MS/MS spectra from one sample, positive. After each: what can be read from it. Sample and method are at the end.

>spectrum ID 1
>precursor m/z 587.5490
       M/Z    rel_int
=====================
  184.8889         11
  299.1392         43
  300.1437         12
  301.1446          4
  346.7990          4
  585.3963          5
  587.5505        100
The ion is C36H72N2NaO2+. Another ion of the same compound would help confirm this. RT = 9.6 min

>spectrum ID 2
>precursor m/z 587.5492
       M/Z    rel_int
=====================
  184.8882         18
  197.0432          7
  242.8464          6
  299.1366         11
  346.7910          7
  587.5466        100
The ion is C36H72N2NaO2+. Another ion of the same compound would help confirm this. RT = 9.7 min

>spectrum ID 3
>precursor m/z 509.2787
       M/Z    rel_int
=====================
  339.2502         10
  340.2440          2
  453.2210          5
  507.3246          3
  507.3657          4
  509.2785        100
Ion formula probably C29H43NaO4P+. Another ion of the same compound would help confirm this. RT = 8.3 min

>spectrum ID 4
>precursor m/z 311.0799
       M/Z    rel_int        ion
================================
   92.0486         17   C6H6N+
   93.0532          2
  108.0428         39  C6H6NO+
  109.0464          2
  124.0491          1
  125.0556          1
  126.0638          1
  127.0485          3
  141.0510          3
  154.0597         10 C6H8N3O2+
  155.0669          7
  156.0102         37 C6H6NO2S+
  156.0752        100 C6H10N3O2+
  157.0131          3
  157.0776          7
  173.0575          6
  174.0594          1
  218.0214         10 C6H8N3O4S+
  230.0785          4
  245.1019         13 C12H13N4O2+
  246.1041          1
  311.0794         19 C12H15N4O4S+ precursor
[M+H]+ of C12H14N4O4S, probably Sulfadimethoxine, COc1cc(NS(=O)(=O)c2ccc(N)cc2)nc(OC)n1. Class: Benzene and substituted derivatives. Confidence 0.79. RT = 4.4 min.
Structure candidates for C12H14N4O4S [M+H]+, most likely first: Sulfadimethoxine, COc1cc(NS(=O)(=O)c2ccc(N)cc2)nc(OC)n1: 79% | sulphamoprine, COc1cc(OC)nc(NS(=O)(=O)c2ccc(N)cc2)n1: 9% | Sulfadoxine, COc1ncnc(NS(=O)(=O)c2ccc(N)cc2)c1OC: 5% | other: 7%

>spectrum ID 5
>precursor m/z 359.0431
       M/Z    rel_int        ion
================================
  126.9722          4
  132.0018         19
  133.0066          4
  134.0170         11
  146.0188         20
  175.0428          4
  189.0606          7
  199.9891         41 C3H3N3NaO6+
  204.0240         35
  226.0035          9
  243.0328          6
  255.0314         26
  257.0475         12
  269.0479        100 C8H6N8NaO2+
  270.0517          5
  271.0612          8 C8H8N8NaO2+
  287.0580          9 C8H8N8NaO3+
  289.0538          5
  301.0364         46 C8H6N8NaO4+
  302.0446          4
  315.0562         22 C9H8N8NaO4+
  359.0424         77 C10H8N8NaO6+ precursor
[2M+Na]+ of C5H4N4O3, probably Uric acid, O=c1[nH]c(=O)c2[nH]c(O)nc2[nH]1. Another ion of the same compound would help confirm this. Confidence 0.74. RT = 0.3 min

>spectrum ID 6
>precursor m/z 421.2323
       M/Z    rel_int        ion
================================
  133.0979          3
  146.9804         56 C2H5NaO4P+
  203.0443          9
  221.0538         30
  285.1078          6 C10H22O7P+
  321.1420         68 C12H27NaO6P+
  322.1489         14
  419.1816         84
  421.2310        100 C18H39NaO7P+ precursor
Likely formula C18H39O7P ([M+Na]+, ion C18H39NaO7P+). Confidence 0.95. RT = 7.4 min.
Structure candidates for C18H39O7P [M+Na]+, most likely first: Tri(butoxyethyl)phosphate, CCCCOCCOP(=O)(OCCOCCCC)OCCOCCCC: 16% | other: 84%

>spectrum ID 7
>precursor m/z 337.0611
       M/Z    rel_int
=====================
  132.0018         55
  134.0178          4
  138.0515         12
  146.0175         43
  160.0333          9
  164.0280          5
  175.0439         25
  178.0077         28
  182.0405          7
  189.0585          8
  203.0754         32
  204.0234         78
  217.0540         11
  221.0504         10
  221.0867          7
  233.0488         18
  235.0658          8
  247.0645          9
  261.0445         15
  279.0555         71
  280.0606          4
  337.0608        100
Formula candidates: C9H13N4O10+ (score 0.09, explains 100%). RT = 0.3 min

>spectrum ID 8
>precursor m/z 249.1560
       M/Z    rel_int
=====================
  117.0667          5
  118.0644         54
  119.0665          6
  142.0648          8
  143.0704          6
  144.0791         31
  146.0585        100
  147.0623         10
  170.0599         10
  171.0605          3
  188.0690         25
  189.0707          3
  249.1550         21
No annotation. RT = 1.6 min

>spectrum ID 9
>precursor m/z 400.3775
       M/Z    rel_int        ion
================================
   95.0857          3
  123.0417          3
  311.2947        100 C20H39O2+
  312.2961         16
  400.3726          5 C24H50NO3+ precursor
Likely formula C24H50NO3 ([M]+, ion C24H50NO3+). Confidence 0.83. RT = 8.3 min.
Structure candidates for C24H50NO3 [M]+, most likely first: 2-hydroxyethyl-dimethyl-(2-octadecanoyloxyethyl)azanium, CCCCCCCCCCCCCCCCCC(=O)OCC[N+](C)(C)CCO: 46% | other: 54%

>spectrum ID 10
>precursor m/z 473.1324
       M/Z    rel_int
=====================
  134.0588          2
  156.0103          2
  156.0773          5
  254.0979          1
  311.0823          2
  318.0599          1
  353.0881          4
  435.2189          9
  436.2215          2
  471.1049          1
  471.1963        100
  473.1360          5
Likely formula C18H24N4O9S ([M+H]+, ion C18H25N4O9S+). Some main peaks are unassigned, so the spectrum may be mixed. RT = 3.8 min

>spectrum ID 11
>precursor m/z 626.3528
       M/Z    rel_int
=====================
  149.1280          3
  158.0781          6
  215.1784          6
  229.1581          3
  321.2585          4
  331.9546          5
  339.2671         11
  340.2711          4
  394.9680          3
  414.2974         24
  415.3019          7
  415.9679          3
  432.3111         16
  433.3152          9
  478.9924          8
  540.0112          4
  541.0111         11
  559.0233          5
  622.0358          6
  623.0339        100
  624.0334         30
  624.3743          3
Likely formula C32H51NO11 ([M+H]+, ion C32H52NO11+). Some main peaks are unassigned, so the spectrum may be mixed. RT = 5.4 min

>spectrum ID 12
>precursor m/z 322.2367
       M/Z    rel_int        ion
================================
  122.0582          5  C7H8NO+
  123.0644          3
  136.0753          6 C8H10NO+
  179.1284          7
  192.1339          6
  234.1842          4 C15H24NO+
  262.2147          9 C17H28NO+
  263.2183          5
  290.2107         61 C18H28NO2+
  291.2141         15
  304.2273          3 C19H30NO2+
  322.2371        100 C19H32NO3+ precursor
[M+H]+ of C19H31NO3; a weak lead is methyl 12-(5-hydroxy-6-methyl-2-pyridinyl)dodecanoate, COC(=O)CCCCCCCCCCCc1ccc(O)c(C)n1 or something close to it. Confidence 0.51. RT = 5.4 min.
Structure candidates for C19H31NO3 [M+H]+, most likely first: methyl 12-(5-hydroxy-6-methyl-2-pyridinyl)dodecanoate, COC(=O)CCCCCCCCCCCc1ccc(O)c(C)n1: 27% | other: 73%

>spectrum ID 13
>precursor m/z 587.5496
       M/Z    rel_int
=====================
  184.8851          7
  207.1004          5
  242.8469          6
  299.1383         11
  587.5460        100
The ion is C36H72N2NaO2+. Another ion of the same compound would help confirm this. RT = 9.7 min

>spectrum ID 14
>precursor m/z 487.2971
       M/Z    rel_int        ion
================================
   82.9460          2
  147.1168          2
  263.0455         45
  264.0488          7
  281.0641          2
  319.1091         72 C17H20O4P+
  320.1137         16
  331.2137          2
  337.1183          2
  375.1713        100 C21H28O4P+
  376.1770         25
  393.1787          2
  431.2323          6 C25H36O4P+
  432.2380          4
  451.3058          3
  485.3220          1
[M+H]+ of C29H43O4P; best candidate, uncertain: CC(C)(C)c1cc2c(c(C(C)(C)C)c1)OP(=O)(O)Oc1c(cc(C(C)(C)C)cc1C(C)(C)C)C2. Confidence 0.58. RT = 8.3 min.
Structure candidates for C29H43O4P [M+H]+, most likely first: CC(C)(C)c1cc2c(c(C(C)(C)C)c1)OP(=O)(O)Oc1c(cc(C(C)(C)C)cc1C(C)(C)C)C2: 58% | other: 42%

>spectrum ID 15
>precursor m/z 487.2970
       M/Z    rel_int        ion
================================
   80.9479          2
  147.1092          1
  158.9654          2
  263.0464         35
  263.2330          2
  264.0516          6
  319.1080         66 C17H20O4P+
  320.1107         18
  321.1174          2
  375.1723        100 C21H28O4P+
  376.1747         24
  425.2814          2
  431.2344         14 C25H36O4P+
  432.2339          4
  451.3119          2
  452.3058          2
  485.3169          2
[M+H]+ of C29H43O4P; best candidate, uncertain: CC(C)(C)c1cc2c(c(C(C)(C)C)c1)OP(=O)(O)Oc1c(cc(C(C)(C)C)cc1C(C)(C)C)C2. Class: Organic phosphoric acids and derivatives. Confidence 0.58. RT = 8.3 min.
Structure candidates for C29H43O4P [M+H]+, most likely first: CC(C)(C)c1cc2c(c(C(C)(C)C)c1)OP(=O)(O)Oc1c(cc(C(C)(C)C)cc1C(C)(C)C)C2: 58% | other: 42%

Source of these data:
Organism or sample type: Homo sapiens
Instrument: maXis
Preparation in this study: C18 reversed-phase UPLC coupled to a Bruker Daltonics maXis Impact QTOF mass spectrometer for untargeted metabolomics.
Method: C18 RP-UPLC, Bruker maXis Impact
Project: ONR Fecal match - ONR Plasma match
